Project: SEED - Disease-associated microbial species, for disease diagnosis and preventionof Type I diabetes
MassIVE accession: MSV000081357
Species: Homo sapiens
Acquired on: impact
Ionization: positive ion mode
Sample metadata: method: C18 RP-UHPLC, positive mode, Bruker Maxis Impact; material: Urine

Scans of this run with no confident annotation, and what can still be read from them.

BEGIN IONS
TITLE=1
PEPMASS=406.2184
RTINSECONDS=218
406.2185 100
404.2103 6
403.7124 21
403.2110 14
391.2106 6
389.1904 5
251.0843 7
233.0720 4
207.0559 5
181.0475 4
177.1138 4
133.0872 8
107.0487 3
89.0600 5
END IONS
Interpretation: Mass differences fit NH3 to 389.1904. By mass alone: 89.0600 C4H9O2+. Possible markers: 89.0600 (polyethylene glycol unit).

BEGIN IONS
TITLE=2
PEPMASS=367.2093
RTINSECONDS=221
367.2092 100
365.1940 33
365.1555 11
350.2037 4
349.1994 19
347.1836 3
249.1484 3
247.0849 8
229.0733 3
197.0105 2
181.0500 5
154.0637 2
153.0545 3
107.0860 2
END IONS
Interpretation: Tentative composition C18H32NaO6+. This scan alone may not settle the call.

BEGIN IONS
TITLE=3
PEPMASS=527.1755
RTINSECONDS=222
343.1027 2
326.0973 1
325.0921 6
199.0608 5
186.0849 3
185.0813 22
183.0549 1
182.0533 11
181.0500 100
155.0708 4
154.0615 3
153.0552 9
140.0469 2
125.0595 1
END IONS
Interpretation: Tentatively COc1cc(C(=O)OCC2OC(Oc3cc(OC)c(OC)c(OC)c3)C(O)C(O)C2O)cc(OC)c1O or a related isomer (C24H30O13, [M+H]+). Likely class: Tannins.
Chance of each structure for C24H30O13 [M+H]+: COc1cc(C(=O)OCC2OC(Oc3cc(OC)c(OC)c(OC)c3)C(O)C(O)C2O)cc(OC)c1O 0.12; COc1cc(OC)c(OC2OC(COC(=O)c3cc(OC)c(O)c(OC)c3)C(O)C(O)C2O)c(OC)c1 (in silico) 0.04; something else 0.84

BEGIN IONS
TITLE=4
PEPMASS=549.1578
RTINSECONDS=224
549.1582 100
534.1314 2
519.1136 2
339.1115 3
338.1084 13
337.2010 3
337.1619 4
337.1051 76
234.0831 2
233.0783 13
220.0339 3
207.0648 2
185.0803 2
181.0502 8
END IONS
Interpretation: Tentatively COc1cc(C(=O)OCC2OC(Oc3cc(OC)c(OC)c(OC)c3)C(O)C(O)C2O)cc(OC)c1O or a related isomer (C24H30O13, [M+Na]+). Likely class: Tannins. Another ion of the same compound would help confirm this.

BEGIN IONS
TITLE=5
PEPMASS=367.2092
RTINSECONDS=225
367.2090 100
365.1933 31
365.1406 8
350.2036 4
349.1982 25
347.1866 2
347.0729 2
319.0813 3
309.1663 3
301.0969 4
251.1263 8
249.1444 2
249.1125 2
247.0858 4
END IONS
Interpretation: Tentative composition C18H32NaO6+. This scan alone may not settle the call.

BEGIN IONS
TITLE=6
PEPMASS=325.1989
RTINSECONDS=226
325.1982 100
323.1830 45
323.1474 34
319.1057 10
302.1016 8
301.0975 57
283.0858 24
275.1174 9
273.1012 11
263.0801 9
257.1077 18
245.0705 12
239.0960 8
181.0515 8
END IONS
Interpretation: Reads as metal adduct ion.

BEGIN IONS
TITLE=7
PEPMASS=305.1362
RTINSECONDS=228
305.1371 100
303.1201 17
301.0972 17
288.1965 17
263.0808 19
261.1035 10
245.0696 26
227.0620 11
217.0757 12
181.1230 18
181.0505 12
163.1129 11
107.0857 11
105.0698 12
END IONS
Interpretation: Unassigned.

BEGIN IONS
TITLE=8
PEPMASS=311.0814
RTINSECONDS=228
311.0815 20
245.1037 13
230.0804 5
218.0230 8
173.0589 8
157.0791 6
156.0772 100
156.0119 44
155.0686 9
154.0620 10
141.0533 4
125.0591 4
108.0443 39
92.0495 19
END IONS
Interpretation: [M+H]+ of C12H14N4O4S, probably Sulfadimethoxine, COc1cc(NS(=O)(=O)c2ccc(N)cc2)nc(OC)n1. Likely class: Benzene and substituted derivatives.
Chance of each structure for C12H14N4O4S [M+H]+: Sulfadimethoxine, COc1cc(NS(=O)(=O)c2ccc(N)cc2)nc(OC)n1 0.79; sulphamoprine, COc1cc(OC)nc(NS(=O)(=O)c2ccc(N)cc2)n1 0.09; Sulfadoxine, COc1ncnc(NS(=O)(=O)c2ccc(N)cc2)c1OC 0.05; something else 0.07

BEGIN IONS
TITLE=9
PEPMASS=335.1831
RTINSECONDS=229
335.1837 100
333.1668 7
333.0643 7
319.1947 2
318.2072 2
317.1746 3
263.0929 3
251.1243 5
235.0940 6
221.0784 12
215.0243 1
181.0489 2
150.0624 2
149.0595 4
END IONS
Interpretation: Tentative composition C17H28NaO5+. Another ion of the same compound would help confirm this.

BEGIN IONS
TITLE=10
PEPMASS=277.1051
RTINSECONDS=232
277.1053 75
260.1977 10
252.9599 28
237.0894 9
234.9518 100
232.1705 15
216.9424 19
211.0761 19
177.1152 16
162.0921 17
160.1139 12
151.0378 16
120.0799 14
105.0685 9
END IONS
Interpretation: Reads as inorganic or metal-containing ion. This scan alone may not settle the call.

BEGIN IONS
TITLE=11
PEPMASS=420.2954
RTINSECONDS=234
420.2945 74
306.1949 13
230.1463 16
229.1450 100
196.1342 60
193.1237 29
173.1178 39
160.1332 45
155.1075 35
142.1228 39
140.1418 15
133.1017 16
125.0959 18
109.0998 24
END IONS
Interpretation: Formula candidates: C21H42NO7+ (score 0.88, explains 89%). If right, neutral C21H41NO7, [M+H]+. Under C21H42NO7+: main product ions: 229.1450 C12H21O4+, 196.1342 C11H18NO2+.

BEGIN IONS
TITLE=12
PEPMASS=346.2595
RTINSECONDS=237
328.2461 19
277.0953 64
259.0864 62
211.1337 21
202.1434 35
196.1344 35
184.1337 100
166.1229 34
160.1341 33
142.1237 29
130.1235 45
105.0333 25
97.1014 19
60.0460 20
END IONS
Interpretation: Likely formula C18H35NO5 ([M+H]+, ion C18H36NO5+). This scan alone may not settle the call.

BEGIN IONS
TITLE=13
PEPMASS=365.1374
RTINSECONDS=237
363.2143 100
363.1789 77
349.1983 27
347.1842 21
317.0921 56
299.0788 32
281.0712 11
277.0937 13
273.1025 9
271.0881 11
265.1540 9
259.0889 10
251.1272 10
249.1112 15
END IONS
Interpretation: Ion formula C20H22NaO5+; adduct and structure open. Another ion of the same compound would help confirm this. Some main peaks are unassigned, so the spectrum may be mixed.

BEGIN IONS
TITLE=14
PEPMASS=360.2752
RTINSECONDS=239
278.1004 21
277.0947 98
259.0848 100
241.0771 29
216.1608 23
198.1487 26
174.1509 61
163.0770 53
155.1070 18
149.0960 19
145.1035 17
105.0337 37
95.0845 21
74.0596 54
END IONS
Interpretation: By mass alone: 74.0596 C3H8NO+.

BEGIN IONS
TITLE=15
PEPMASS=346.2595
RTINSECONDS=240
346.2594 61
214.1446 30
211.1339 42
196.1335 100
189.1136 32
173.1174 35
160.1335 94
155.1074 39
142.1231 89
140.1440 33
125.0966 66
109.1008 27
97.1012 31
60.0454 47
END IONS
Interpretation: Likely formula C18H35NO5 ([M+H]+, ion C18H36NO5+).

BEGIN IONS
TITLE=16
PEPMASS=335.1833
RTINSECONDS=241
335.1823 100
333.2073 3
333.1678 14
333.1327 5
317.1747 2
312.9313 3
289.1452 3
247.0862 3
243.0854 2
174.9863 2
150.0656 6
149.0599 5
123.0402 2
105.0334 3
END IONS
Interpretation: Mass differences fit H2O to 317.1747.

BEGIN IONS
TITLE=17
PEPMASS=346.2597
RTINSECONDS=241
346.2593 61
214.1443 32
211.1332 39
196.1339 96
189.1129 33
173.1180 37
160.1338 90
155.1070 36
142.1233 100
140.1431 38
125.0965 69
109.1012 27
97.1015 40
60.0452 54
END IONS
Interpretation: Likely formula C18H35NO5 ([M+H]+, ion C18H36NO5+).

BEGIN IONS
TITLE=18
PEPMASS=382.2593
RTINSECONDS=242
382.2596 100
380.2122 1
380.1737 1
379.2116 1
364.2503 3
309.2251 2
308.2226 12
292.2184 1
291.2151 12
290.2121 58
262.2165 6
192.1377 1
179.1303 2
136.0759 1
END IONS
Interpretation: Assigned ions: 364.2503 C21H34NO4+, 308.2226 C18H30NO3+, 290.2121 C18H28NO2+, 262.2165 C17H28NO+. Likely formula C21H35NO5 ([M+H]+, ion C21H36NO5+).

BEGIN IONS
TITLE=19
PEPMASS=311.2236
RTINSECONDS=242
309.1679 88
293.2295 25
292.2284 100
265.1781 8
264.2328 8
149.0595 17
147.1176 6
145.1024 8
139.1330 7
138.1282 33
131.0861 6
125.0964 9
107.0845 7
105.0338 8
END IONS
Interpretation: Tentative composition C18H31O4+. This scan alone may not settle the call. Some main peaks are unassigned, so the spectrum may be mixed.

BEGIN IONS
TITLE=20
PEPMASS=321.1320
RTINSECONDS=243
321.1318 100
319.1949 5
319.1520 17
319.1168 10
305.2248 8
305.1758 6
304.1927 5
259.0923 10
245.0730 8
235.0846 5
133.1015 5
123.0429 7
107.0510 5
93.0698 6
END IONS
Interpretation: No confident match or formula.

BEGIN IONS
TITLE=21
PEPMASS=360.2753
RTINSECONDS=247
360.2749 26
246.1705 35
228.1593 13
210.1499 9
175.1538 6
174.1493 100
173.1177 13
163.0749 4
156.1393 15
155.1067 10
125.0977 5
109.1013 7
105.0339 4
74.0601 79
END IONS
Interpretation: Formula candidates: C19H38NO5+ (score 0.85, explains 84%). If right, neutral C19H37NO5, [M+H]+. By mass alone: 74.0601 C3H8NO+.

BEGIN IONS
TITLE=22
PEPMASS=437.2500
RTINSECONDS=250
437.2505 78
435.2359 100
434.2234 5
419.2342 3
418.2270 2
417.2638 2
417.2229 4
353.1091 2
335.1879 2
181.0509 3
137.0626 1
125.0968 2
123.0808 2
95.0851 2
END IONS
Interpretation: Tentative composition C22H38NaO7+.

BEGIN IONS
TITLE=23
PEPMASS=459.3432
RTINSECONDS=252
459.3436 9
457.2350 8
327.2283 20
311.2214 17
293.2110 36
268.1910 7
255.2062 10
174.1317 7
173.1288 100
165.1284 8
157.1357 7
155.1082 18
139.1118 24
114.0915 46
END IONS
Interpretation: Formula candidates: C24H47N2O6+ (score 0.19, explains 86%).

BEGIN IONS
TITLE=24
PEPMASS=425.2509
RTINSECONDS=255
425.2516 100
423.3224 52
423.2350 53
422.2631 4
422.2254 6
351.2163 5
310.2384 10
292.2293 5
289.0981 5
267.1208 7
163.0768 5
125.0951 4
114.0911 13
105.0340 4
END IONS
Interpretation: Tentative composition C18H37N2O9+. Another ion of the same compound would help confirm this.

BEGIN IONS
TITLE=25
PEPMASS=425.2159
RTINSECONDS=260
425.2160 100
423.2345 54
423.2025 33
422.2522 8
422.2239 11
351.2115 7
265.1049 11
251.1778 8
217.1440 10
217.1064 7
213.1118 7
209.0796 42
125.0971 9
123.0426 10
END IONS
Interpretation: No annotation.

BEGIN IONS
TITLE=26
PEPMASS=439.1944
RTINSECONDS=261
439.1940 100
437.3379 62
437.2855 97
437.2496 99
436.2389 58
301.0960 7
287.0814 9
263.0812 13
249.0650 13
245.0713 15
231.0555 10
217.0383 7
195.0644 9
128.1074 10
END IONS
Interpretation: Tentative composition C20H32NaO9+. Another ion of the same compound would help confirm this. Some main peaks are unassigned, so the spectrum may be mixed.

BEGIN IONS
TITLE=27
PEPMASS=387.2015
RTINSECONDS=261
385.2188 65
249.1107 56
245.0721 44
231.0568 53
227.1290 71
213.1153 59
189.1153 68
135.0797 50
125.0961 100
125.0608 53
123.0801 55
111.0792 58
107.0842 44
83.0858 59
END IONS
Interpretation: Tentative composition C19H31O8+. Another ion of the same compound would help confirm this.

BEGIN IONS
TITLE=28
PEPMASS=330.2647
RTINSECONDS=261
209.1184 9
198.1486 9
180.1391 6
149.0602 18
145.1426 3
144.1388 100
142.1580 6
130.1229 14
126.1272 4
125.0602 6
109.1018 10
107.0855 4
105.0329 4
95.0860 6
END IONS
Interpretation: Tentative composition C18H36NO4+. This scan alone may not settle the call.

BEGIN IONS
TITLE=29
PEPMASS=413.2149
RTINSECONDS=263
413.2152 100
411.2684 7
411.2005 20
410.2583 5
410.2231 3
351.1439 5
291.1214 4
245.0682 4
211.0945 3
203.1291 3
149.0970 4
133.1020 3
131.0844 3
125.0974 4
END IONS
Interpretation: Tentative composition C19H34NaO8+. Another ion of the same compound would help confirm this.
